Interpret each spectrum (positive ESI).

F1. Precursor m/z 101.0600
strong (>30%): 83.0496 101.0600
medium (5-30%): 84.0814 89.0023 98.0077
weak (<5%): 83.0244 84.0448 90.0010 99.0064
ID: Small ions: 83.0496 C5H7O+. No formula scored well. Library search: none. It comes off at 70 s.

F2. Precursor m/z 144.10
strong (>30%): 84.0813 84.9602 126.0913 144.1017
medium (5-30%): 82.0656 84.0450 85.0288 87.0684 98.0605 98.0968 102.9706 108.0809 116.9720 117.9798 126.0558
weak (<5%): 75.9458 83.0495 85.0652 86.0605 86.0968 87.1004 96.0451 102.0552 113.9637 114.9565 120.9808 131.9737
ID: Small ions: 126.0913 C7H12NO+, 98.0605 C5H8NO+, 84.0450 C4H6NO+. No formula scored well. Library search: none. It comes off at 70 s.

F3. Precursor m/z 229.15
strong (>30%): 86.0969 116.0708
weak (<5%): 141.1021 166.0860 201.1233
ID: Small ions: 86.0969 C5H12N+. No formula scored well. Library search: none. It comes off at 72 s.

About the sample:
Organism or sample type: Homo sapiens
Mass spectrometer: Q Exactive
Sample metadata: material: feces; method: Q Exactive
Study: AMG SeedGrant
